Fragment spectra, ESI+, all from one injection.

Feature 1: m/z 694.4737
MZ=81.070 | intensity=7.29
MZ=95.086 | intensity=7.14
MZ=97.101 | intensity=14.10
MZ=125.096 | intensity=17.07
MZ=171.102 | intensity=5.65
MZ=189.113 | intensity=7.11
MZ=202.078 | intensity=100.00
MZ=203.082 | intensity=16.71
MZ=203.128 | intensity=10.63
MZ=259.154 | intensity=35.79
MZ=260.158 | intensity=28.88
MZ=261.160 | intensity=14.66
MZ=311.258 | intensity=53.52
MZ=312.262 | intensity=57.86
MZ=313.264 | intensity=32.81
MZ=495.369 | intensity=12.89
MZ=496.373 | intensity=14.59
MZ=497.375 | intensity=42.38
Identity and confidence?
Small ions: 171.102 C9H15O3+, 125.096 C8H13O+, 97.101 C7H13+, 95.086 C7H11+, 81.070 C6H9+. Retention 660 s.

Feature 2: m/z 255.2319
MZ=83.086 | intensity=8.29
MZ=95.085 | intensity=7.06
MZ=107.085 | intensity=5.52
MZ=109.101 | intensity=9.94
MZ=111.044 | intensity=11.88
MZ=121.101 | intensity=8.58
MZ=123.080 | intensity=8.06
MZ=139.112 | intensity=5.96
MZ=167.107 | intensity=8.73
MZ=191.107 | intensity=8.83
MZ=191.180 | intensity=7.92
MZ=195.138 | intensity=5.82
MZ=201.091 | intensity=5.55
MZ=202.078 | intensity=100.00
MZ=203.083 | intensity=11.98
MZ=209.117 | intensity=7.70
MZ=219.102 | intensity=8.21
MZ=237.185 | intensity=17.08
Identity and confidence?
Best ion formula, uncertain: C16H31O2+. The call may need more than this one scan. Some main peaks are unassigned, so the spectrum may be mixed. Retention 663 s.

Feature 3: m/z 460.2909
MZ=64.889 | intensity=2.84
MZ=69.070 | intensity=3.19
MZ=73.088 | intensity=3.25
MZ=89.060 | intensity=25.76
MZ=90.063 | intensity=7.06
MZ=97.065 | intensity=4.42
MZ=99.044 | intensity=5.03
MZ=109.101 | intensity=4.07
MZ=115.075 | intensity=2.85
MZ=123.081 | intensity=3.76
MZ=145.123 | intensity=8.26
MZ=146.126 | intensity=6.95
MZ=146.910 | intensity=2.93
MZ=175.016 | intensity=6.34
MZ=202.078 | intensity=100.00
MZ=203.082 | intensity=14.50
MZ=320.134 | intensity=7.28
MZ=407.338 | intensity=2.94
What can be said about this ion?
Small ions: 145.123 C8H17O2+, 99.044 C5H7O2+, 89.060 C4H9O2+. Possible markers: 89.060 (polyethylene glycol unit). Retention 668 s.

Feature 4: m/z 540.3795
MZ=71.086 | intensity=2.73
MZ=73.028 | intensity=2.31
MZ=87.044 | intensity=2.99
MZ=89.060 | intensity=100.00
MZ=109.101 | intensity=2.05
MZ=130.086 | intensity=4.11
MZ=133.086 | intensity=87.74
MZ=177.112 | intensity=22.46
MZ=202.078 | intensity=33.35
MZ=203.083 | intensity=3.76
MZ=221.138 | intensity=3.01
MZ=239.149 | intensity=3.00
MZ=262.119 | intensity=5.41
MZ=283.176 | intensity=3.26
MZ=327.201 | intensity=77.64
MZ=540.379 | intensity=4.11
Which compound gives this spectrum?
Small ions: 133.086 C6H13O3+, 89.060 C4H9O2+. Possible markers: 133.086 (polyethylene glycol unit), 89.060 (polyethylene glycol unit). Retention 669 s.

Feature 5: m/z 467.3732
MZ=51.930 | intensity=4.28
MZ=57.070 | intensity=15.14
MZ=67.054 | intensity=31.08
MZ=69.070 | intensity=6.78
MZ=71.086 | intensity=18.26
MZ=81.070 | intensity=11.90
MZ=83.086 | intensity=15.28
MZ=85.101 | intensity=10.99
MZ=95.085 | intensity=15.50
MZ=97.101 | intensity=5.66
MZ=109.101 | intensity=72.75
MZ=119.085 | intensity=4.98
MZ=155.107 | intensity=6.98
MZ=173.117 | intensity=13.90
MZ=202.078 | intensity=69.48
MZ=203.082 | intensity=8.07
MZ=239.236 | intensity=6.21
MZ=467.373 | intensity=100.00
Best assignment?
Best ion formula, uncertain: C28H51O5+. (p = 0.81). Retention 671 s.
Peaks: m/z 467.373 C28H51O5+ precursor; m/z 239.236 C16H31O+; m/z 173.117 C9H17O3+; m/z 155.107 C9H15O2+; m/z 119.085 C9H11+; m/z 109.101 C8H13+; m/z 97.101 C7H13+; m/z 95.085 C7H11+; m/z 85.101 C6H13+; m/z 83.086 C6H11+; m/z 81.070 C6H9+; m/z 71.086 C5H11+; m/z 69.070 C5H9+; m/z 67.054 C5H7+; m/z 57.070 C4H9+

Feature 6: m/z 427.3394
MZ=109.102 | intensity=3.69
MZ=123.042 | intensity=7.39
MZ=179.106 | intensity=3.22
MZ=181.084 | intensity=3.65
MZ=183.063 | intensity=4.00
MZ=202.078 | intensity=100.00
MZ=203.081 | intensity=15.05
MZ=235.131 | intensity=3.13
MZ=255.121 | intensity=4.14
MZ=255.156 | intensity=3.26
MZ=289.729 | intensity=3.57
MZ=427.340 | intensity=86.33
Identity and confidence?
Candidate ion formulas, none certain: C23H48NaO5+ (score 0.09, explains 58%). Retention 688 s.

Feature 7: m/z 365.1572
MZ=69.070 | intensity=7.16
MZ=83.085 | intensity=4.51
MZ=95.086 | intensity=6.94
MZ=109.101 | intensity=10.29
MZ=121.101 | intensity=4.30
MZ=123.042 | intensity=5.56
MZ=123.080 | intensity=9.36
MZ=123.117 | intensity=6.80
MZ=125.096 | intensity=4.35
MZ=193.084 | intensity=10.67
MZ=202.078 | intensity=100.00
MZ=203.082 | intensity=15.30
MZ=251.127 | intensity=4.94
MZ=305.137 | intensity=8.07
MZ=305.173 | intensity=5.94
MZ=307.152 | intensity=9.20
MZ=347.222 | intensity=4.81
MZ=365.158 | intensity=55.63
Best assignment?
Candidate ion formulas, none certain: C23H25O2S+ (score 0.21, explains 67%); C17H26NaO7+ (score 0.09, explains 69%). Small ions: 123.117 C9H15+, 123.080 C8H11O+, 109.101 C8H13+, 95.086 C7H11+, 69.070 C5H9+. Retention 692 s.

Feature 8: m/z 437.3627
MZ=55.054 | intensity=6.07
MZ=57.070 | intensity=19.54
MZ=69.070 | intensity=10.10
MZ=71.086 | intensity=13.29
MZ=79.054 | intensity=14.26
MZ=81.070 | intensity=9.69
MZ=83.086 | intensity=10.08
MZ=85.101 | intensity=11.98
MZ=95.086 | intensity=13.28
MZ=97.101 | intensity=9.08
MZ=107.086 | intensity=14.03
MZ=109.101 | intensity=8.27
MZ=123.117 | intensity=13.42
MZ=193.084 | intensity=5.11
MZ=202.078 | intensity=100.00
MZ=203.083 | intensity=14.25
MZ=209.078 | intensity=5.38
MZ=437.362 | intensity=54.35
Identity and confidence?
Best ion formula, uncertain: C27H49O4+. (p = 0.60). Retention 705 s.
Peaks: m/z 437.362 C27H49O4+ precursor; m/z 123.117 C9H15+; m/z 109.101 C8H13+; m/z 107.086 C8H11+; m/z 97.101 C7H13+; m/z 95.086 C7H11+; m/z 85.101 C6H13+; m/z 83.086 C6H11+; m/z 81.070 C6H9+; m/z 79.054 C6H7+; m/z 71.086 C5H11+; m/z 69.070 C5H9+; m/z 57.070 C4H9+; m/z 55.054 C4H7+

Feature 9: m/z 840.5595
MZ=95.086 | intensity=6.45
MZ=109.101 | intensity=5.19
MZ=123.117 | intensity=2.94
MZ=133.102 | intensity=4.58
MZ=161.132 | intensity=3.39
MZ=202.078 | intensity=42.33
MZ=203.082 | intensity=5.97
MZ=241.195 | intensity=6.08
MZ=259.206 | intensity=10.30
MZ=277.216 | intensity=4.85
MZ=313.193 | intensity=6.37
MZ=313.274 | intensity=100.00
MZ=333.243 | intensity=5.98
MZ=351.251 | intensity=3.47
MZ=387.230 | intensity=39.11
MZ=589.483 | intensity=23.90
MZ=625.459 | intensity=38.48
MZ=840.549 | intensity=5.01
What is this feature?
Small ions: 109.101 C8H13+, 95.086 C7H11+. Retention 720 s.

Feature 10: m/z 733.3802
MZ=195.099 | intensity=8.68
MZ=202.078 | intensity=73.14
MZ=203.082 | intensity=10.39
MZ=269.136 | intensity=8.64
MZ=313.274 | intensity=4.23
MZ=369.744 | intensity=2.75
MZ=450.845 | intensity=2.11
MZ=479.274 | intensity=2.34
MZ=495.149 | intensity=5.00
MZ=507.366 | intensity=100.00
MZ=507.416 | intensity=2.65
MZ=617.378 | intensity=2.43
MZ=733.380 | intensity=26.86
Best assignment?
Tentatively the lipid SQDG 25:1;O (C34H62O13S, [M+Na]+). This ion alone may not settle the call. (p = 0.77). Retention 736 s.
Peaks: m/z 733.380 C34H62NaO13S+ precursor; m/z 507.366 C28H52NaO6+; m/z 313.274 C19H37O3+; m/z 195.099 C9H16NaO3+

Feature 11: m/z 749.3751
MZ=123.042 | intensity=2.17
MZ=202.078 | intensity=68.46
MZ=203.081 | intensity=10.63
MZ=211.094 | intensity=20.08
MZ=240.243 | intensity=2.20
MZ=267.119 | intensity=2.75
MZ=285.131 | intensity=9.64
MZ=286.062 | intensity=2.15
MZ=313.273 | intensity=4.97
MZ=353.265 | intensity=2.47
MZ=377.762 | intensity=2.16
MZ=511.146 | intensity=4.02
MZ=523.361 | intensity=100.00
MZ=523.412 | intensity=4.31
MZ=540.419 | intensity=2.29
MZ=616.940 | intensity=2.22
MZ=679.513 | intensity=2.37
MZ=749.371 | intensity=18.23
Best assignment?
C34H62NaO14S+; most likely C34H62O14S as [M+Na]+. No structure assigned. Likely class: Glycerolipids. This ion alone may not settle the call. (p = 0.77). Retention 736 s.
Peaks: m/z 749.371 C34H62NaO14S+ precursor; m/z 523.361 C28H52NaO7+; m/z 511.146 C18H32NaO13S+; m/z 313.273 C19H37O3+; m/z 211.094 C9H16NaO4+

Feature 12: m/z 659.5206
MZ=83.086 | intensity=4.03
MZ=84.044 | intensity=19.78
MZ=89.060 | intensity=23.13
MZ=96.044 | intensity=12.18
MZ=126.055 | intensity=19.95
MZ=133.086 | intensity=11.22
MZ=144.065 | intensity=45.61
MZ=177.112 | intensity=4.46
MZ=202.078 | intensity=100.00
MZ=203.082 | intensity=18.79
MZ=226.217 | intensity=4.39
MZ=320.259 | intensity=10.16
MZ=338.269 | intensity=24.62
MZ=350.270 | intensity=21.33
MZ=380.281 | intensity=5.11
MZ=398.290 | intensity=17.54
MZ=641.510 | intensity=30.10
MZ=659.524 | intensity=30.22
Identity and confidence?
Losses from the precursor: H2O to 641.510. Small ions: 144.065 C6H10NO3+, 133.086 C6H13O3+, 126.055 C6H8NO2+, 96.044 C5H6NO+, 89.060 C4H9O2+, 84.044 C4H6NO+. Possible markers: 89.060 (polyethylene glycol unit), 84.044 (glutamate or glutamine fragment). Retention 738 s.

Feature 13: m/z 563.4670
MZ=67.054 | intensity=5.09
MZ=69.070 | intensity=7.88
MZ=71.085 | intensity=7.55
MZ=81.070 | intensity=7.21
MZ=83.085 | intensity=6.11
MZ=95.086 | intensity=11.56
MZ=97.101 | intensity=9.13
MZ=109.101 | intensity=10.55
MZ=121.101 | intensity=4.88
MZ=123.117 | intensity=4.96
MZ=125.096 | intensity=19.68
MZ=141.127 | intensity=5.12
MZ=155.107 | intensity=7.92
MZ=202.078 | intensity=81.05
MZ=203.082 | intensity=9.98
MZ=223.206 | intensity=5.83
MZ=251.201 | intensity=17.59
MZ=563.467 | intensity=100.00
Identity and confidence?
Best ion formula, uncertain: C35H63O5+. Retention 741 s.

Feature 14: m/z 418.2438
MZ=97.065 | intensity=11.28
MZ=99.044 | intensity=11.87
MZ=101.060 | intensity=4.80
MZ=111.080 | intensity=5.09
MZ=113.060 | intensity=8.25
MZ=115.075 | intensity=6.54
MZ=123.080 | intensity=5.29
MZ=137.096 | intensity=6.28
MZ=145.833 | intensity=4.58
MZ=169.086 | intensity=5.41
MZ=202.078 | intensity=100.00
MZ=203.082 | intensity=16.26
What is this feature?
Best ion formula, uncertain: C20H36NO8+. This ion alone may not settle the call. (p = 0.61). Retention 745 s.
Peaks: m/z 169.086 C9H13O3+; m/z 137.096 C9H13O+; m/z 123.080 C8H11O+; m/z 115.075 C6H11O2+; m/z 113.060 C6H9O2+; m/z 111.080 C7H11O+; m/z 101.060 C5H9O2+; m/z 99.044 C5H7O2+; m/z 97.065 C6H9O+

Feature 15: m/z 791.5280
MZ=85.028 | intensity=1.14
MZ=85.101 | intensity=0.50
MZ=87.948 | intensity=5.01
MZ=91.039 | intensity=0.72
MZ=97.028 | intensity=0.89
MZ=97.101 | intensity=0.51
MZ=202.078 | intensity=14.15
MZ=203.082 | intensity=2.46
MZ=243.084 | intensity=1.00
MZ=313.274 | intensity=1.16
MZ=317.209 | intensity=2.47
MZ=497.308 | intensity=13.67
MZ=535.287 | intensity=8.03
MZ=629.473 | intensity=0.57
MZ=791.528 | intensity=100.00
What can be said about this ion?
Small ions: 97.028 C5H5O2+, 91.039 C3H7O3+, 85.028 C4H5O2+. Retention 747 s.

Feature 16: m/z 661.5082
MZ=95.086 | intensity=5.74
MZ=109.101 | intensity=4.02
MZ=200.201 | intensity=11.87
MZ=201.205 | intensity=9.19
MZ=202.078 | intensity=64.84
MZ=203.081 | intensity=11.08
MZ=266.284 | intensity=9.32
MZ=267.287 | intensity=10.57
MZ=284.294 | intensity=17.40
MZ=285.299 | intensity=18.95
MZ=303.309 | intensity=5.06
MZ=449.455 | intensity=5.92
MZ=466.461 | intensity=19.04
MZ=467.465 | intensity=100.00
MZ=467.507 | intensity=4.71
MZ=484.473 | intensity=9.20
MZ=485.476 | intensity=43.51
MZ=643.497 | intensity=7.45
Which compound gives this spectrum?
Losses from the precursor: C6H8O6 to 485.476. Small ions: 95.086 C7H11+. Retention 748 s.

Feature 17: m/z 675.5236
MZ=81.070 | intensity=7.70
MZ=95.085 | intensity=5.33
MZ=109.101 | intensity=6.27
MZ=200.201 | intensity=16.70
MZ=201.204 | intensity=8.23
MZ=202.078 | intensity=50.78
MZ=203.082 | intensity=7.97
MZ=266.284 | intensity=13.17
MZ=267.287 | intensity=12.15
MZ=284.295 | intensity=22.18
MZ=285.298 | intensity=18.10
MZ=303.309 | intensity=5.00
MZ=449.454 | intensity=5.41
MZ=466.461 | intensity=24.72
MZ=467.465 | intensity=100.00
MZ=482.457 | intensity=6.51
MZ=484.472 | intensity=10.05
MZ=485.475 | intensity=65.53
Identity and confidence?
The ion is C37H72NO9+. The selected precursor is its M+1 isotope peak. Retention 755 s.

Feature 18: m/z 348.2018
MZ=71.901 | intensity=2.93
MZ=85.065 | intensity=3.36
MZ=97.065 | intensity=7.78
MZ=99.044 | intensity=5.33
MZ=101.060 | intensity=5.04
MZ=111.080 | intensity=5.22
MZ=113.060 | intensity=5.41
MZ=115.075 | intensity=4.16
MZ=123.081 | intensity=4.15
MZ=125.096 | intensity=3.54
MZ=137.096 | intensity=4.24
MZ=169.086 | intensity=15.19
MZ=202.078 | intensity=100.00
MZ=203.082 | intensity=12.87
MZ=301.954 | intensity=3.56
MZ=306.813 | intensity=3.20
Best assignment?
Small ions: 169.086 C9H13O3+, 113.060 C6H9O2+, 111.080 C7H11O+, 101.060 C5H9O2+, 99.044 C5H7O2+, 97.065 C6H9O+. Retention 801 s.

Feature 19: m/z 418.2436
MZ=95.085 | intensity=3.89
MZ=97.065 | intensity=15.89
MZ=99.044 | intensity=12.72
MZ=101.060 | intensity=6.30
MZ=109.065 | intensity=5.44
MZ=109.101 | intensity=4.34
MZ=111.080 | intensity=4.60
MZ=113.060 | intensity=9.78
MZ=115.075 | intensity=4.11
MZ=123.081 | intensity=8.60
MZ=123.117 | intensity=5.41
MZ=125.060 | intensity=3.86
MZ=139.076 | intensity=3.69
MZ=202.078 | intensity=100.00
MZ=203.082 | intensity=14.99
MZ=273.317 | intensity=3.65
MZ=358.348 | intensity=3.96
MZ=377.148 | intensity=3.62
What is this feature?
Best ion formula, uncertain: C20H36NO8+. This ion alone may not settle the call. (p = 0.69). Retention 802 s.
Peaks: m/z 123.117 C9H15+; m/z 123.081 C8H11O+; m/z 115.075 C6H11O2+; m/z 113.060 C6H9O2+; m/z 111.080 C7H11O+; m/z 109.101 C8H13+; m/z 109.065 C7H9O+; m/z 101.060 C5H9O2+; m/z 99.044 C5H7O2+; m/z 97.065 C6H9O+

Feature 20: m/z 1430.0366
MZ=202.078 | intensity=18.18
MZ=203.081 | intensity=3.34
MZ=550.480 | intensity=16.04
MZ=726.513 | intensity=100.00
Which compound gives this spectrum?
The ion is C76H146N2NaO20+. This ion alone may not settle the call. Some main peaks are unassigned, so the spectrum may be mixed. Retention 812 s.

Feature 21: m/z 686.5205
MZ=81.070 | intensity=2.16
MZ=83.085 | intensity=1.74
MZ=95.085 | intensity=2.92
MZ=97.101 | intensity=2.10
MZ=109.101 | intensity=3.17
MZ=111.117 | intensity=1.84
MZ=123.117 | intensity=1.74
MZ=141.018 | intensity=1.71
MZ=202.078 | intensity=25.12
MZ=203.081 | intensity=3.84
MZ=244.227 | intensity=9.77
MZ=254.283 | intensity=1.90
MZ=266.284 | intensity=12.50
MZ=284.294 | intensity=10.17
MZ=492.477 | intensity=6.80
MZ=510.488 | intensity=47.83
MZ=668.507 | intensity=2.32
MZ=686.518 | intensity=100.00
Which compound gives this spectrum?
Tentatively Alpha-Galactouronosylceramide II, CCCCCCCCCCCCCCCC(O)C(COC1OC(C(=O)O)C(O)C(O)C1O)NC(=O)C(O)CCCCCCCCCCCC or a related isomer (C38H73NO10, [M+H-H2O]+). Likely class: Sphingolipids. (p = 0.59). Retention 813 s.
Peaks: m/z 686.518 C38H72NO9+ precursor; m/z 510.488 C32H64NO3+; m/z 492.477 C32H62NO2+; m/z 284.294 C18H38NO+; m/z 266.284 C18H36N+; m/z 244.227 C14H30NO2+; m/z 109.101 C8H13+; m/z 97.101 C7H13+; m/z 95.085 C7H11+; m/z 81.070 C6H9+
Structure candidates for C38H73NO10 [M+H-H2O]+, most likely first: 0.59 Alpha-Galactouronosylceramide II, CCCCCCCCCCCCCCCC(O)C(COC1OC(C(=O)O)C(O)C(O)C1O)NC(=O)C(O)CCCCCCCCCCCC; 0.41 none of these

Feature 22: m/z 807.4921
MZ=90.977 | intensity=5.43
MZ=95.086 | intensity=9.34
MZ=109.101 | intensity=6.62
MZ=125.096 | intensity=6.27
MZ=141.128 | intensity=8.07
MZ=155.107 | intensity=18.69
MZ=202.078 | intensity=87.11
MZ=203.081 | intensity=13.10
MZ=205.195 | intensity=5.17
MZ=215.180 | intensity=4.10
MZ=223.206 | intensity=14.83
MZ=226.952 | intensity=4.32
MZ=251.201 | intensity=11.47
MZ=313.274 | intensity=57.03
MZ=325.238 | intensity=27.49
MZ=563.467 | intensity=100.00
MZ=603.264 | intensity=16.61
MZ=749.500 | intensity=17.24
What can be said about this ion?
Small ions: 155.107 C9H15O2+, 141.128 C9H17O+, 125.096 C8H13O+, 109.101 C8H13+, 95.086 C7H11+. Retention 851 s.

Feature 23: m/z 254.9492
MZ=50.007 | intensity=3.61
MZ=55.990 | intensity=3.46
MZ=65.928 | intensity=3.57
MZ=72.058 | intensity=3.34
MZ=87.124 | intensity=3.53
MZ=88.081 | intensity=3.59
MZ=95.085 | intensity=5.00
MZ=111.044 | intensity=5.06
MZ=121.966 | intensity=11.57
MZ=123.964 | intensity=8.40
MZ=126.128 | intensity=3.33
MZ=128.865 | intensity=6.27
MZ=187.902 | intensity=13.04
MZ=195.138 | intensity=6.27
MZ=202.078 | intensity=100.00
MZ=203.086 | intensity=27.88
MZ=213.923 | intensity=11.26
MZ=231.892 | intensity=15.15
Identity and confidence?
Unknown. Retention 994 s.

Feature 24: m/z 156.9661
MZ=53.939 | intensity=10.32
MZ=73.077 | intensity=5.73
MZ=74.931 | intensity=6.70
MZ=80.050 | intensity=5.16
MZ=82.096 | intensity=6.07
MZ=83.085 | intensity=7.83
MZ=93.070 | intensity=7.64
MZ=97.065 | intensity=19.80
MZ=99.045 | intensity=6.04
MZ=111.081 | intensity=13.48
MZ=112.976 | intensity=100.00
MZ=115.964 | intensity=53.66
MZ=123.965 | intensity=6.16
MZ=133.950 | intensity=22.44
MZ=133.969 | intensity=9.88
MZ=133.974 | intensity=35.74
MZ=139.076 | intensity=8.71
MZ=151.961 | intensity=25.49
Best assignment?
Likely inorganic or metal-containing ion. (p = 0.80). Retention 994 s.

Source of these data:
Listed for the study as a whole: Synechococcus, environmental samples
Instrument: Orbitrap Exploris 480
Study design: An interlaboratory ring trial of LC-MS/MS on dissolved organic matter (DOM) from seawater mixed with a Synechococcus algal extract at defined proportions. The design compares sample mixes of marine DOM and algal extract, with blanks and QC mixes, to test reproducibility across laboratories.
Preparation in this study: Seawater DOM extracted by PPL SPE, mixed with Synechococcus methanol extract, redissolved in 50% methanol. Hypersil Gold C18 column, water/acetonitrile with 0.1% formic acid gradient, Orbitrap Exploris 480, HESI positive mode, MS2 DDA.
Material: algal extract only
Method: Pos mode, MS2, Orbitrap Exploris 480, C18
Title: DOM Interlab Ring Trial LCMS - Lab 26
